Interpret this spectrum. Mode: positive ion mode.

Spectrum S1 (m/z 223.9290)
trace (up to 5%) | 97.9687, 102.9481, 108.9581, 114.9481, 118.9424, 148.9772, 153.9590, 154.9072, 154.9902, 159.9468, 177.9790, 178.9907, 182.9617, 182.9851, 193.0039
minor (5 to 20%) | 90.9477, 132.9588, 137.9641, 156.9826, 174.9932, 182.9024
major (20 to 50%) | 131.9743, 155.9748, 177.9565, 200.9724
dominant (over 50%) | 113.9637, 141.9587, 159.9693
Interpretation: Likely inorganic or metal-containing ion. Elutes at 36 s.

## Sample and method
Source given for the study: environmental samples
Acquired on: Q Exactive
Material: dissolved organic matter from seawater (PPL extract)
Extract: solid phase extraction (PPL), methanol
Method: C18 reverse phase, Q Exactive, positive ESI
Title: Lab ETNP 2017 and 2018
Repository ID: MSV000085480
